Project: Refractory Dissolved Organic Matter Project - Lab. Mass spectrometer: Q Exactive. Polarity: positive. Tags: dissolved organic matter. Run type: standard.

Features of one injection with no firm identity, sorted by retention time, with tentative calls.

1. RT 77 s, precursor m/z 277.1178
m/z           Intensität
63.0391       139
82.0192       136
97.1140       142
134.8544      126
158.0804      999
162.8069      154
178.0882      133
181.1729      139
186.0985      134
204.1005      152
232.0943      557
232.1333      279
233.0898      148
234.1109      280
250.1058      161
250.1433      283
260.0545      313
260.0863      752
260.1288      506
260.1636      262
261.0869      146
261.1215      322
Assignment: Precursor loses HCN to 250.1058, HNCO to 234.1109. Small ions: 158.0804 C7H12NO3+.

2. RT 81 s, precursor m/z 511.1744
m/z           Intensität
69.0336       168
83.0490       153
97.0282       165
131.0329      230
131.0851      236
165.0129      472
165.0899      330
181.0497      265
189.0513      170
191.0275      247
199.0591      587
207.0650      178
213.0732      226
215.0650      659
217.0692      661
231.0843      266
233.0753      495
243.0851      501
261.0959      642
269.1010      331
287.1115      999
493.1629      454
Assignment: Precursor loses H2O to 493.1629. Small ions: 131.0851 C10H11+, 97.0282 C5H5O2+, 83.0490 C5H7O+, 69.0336 C4H5O+.

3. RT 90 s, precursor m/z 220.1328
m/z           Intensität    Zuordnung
113.0584      5             C6H9O2+
132.1006      6             C6H14NO2+
161.0781      5
192.1003      7             C11H14NO2+
202.0848      7
202.1217      12            C13H16NO+
220.1321      999           C13H18NO2+ precursor
Assignment: Likely formula C13H17NO2 ([M+H]+, ion C13H18NO2+).

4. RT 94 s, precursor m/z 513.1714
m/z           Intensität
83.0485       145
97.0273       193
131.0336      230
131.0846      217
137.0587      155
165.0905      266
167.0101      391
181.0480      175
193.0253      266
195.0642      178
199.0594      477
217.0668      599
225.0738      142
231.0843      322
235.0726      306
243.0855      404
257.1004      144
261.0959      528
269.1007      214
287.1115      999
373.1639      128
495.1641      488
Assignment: Small ions: 165.0905 C10H13O2+, 131.0846 C10H11+, 131.0336 C5H7O4+, 83.0485 C5H7O+.

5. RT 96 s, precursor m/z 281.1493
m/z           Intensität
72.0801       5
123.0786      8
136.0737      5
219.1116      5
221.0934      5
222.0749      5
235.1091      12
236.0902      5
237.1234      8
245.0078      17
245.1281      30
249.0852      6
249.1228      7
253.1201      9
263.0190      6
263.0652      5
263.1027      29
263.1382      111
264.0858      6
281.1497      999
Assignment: Precursor loses H2O to 263.1382, 2 H2O to 245.1281. Ranked ion formulas (unconfirmed): C14H21N2O4+, score 0.70. If right, neutral C14H20N2O4, [M+H]+. If C14H21N2O4+: peaks explained: 263.1382 C14H19N2O3+, 249.1228 C13H17N2O3+, 245.1281 C14H17N2O2+, 236.0902 C12H14NO4+, 222.0749 C11H12NO4+, 219.1116 C12H15N2O2+, 72.0801 C4H10N+.

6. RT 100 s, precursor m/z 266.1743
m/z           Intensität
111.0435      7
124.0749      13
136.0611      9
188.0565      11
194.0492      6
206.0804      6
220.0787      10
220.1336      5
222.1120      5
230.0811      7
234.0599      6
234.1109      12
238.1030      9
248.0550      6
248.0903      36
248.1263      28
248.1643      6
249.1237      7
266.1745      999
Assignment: Tentative composition C15H24NO3+. This spectrum alone may not be enough to confirm it.

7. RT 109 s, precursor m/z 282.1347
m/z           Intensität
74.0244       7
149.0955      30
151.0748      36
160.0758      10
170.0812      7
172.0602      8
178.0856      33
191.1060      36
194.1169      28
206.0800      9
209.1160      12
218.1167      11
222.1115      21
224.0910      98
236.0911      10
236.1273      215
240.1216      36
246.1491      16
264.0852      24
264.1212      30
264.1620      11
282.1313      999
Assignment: Small ions: 151.0748 C9H11O2+, 149.0955 C10H13O+.

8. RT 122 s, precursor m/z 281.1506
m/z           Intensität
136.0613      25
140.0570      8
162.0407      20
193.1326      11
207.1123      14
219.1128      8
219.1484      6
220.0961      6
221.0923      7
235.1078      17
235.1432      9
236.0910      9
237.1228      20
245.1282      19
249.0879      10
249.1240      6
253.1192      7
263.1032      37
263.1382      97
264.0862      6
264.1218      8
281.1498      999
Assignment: Precursor loses 2 H2O to 245.1282, C2H6O to 235.1078. Small ions: 136.0613 C5H6N5+.

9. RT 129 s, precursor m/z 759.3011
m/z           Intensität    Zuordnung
98.0595       41            C5H8NO+
109.0276      175           C6H5O2+
116.0701      295           C5H10NO2+
126.0546      142           C6H8NO2+
127.0384      112           C6H7O3+
134.0804      176           C5H12NO3+
138.0544      999           C7H8NO2+
144.0652      96            C6H10NO3+
159.0643      70            C7H11O4+
160.0965      46            C7H14NO3+
168.0649      534           C8H10NO3+
170.0797      51            C8H12NO3+
186.0752      269           C8H12NO4+
187.0600      53            C8H11O5+
202.1087      47
212.0906      476           C10H14NO4+
219.0860      35
229.0698      35
242.1015      121           C11H16NO5+
246.0965      376           C10H16NO6+
259.1278      46            C11H19N2O5+
301.1404      61
Assignment: Tentative composition C30H51N2O20+.

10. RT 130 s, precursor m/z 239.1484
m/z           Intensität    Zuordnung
89.0592       999           C4H9O2+
107.0697      77            C4H11O3+
133.0854      662           C6H13O3+
151.0960      79            C6H15O4+
177.1115      66            C8H17O4+
195.1231      39
221.1280      33
Assignment: [M+H]+ of C10H22O6, probably pentaethylene glycol, OCCOCCOCCOCCOCCO.
Chance of each structure for C10H22O6 [M+H]+: pentaethylene glycol, OCCOCCOCCOCCOCCO: 0.84; something else: 0.16

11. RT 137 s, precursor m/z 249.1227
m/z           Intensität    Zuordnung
203.0819      5
203.1186      7
205.1328      7             C12H17N2O+
217.0964      10            C12H13N2O2+
221.0922      10
221.1300      7
231.0778      14
231.1125      48            C13H15N2O2+
231.1477      26
232.0955      5             C13H14NO3+
249.1225      999           C13H17N2O3+ precursor
Assignment: Likely formula C13H16N2O3 ([M+H]+, ion C13H17N2O3+).

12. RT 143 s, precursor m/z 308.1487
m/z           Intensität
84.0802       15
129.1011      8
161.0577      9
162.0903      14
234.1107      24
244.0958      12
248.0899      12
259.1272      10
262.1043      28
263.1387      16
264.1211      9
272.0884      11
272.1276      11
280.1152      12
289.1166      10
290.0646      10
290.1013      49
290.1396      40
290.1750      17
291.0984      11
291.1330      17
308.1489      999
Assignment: Tentative composition C16H22NO5+.

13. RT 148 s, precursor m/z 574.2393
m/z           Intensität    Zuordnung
284.1709      162           C12H22N5O3+
419.2504      49            C19H31N8O3+
420.2341      619
437.2606      999           C19H33N8O4+
463.2399      724           C20H31N8O5+
494.2818      89            C21H36N9O5+
Assignment: Tentative composition C21H36N9O8S+.

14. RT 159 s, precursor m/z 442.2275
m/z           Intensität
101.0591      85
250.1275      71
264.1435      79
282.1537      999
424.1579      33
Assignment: Ranked ion formulas (unconfirmed): C18H36NO11+, score 0.64. If right, neutral C18H32O11, [M+NH4]+. If C18H36NO11+: fragment formulas: 282.1537 C11H24NO7+, 264.1435 C11H22NO6+, 250.1275 C10H20NO6+, 101.0591 C5H9O2+.

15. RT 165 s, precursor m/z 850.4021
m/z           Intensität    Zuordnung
116.0699      82            C5H10NO2+
126.0545      65            C6H8NO2+
128.0701      129           C6H10NO2+
138.0544      116           C7H8NO2+
144.0651      211           C6H10NO3+
161.0915      109           C6H13N2O3+
168.0652      49            C8H10NO3+
173.0916      999           C7H13N2O3+
186.0755      68            C8H12NO4+
239.1019      222           C11H15N2O4+
244.1285      126
284.1243      59            C13H14N7O+
298.1395      62
301.1383      161           C13H21N2O6+
304.1494      66
316.1494      998
329.1341      60            C15H17N6O3+
347.1911      175           C14H27N4O6+
387.1867      207           C16H27N4O7+
459.2068      138           C19H31N4O9+
490.2492      46            C20H36N5O9+
530.2433      282
Assignment: Likely formula C35H59N7O17 ([M+H]+, ion C35H60N7O17+).

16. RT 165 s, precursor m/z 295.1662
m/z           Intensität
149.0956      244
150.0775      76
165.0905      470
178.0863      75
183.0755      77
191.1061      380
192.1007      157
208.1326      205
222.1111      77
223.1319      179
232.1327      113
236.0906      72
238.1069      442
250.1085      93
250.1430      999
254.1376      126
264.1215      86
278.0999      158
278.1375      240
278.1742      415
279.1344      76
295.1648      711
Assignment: Probably not a sample metabolite as such: calcium adduct ion, CaC11H29NO5+.

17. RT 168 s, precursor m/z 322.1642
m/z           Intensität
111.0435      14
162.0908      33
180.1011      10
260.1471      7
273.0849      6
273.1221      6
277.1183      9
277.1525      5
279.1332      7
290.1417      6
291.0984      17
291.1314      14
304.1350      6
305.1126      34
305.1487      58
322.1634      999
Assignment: Tentative composition C17H24NO5+. A better scan would help confirm this.

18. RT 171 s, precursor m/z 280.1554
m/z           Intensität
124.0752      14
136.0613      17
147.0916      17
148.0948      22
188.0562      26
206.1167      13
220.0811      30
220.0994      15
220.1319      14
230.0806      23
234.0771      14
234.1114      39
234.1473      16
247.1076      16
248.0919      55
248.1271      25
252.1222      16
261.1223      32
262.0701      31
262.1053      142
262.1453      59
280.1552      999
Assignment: Probably not a sample metabolite as such: calcium adduct ion, CaC12H27NO2Na+.

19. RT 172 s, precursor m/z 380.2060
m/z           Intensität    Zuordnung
124.0751      17            C7H10NO+
178.0847      7             C10H12NO2+
306.1685      19            C17H24NO4+
362.1971      10
363.1545      17
380.2068      999           C20H30NO6+ precursor
Assignment: Likely formula C20H29NO6 ([M+H]+, ion C20H30NO6+).

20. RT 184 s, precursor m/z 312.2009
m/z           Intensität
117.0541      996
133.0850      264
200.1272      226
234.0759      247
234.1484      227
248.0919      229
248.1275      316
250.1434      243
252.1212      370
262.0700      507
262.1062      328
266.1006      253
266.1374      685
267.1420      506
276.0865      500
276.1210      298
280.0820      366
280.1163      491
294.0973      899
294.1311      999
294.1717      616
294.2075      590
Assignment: Tentative composition C13H30NO7+. A better scan would help confirm this.

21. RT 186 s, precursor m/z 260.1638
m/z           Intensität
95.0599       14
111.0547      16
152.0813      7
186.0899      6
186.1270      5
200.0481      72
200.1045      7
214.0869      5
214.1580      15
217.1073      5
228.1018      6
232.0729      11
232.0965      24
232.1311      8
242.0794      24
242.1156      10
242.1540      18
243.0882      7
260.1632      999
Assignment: Precursor loses H2O to 242.1540, CH2O2 to 214.1580. Small ions: 95.0599 C5H7N2+.

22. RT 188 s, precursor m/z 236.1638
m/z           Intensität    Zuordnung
91.0537       122           C7H7+
101.0591      182           C5H9O2+
115.0750      7
136.1116      7
144.1014      99            C7H14NO2+
162.0899      6
176.0699      23
176.1060      16            C11H14NO+
190.0850      16
190.1211      11            C12H16NO+
203.1166      12
204.0629      9
204.1026      68
204.1216      96
208.0956      18
208.1318      9             C12H18NO2+
218.0800      21
218.1184      74
218.1371      20
218.1552      8
236.1635      999           C14H22NO2+ precursor
Assignment: Tentative composition C14H22NO2+. This spectrum alone may not be enough to confirm it.
Chance of each structure: benzyl-(4-methoxy-4-oxobutyl)-dimethylazanium, COC(=O)CCC[N+](C)(C)Cc1ccccc1 as [M]+: 0.17; 5-(1-phenylpropan-2-ylamino)pentanoic acid, CC(Cc1ccccc1)NCCCCC(=O)O as [M+H]+: 0.04; something else: 0.79
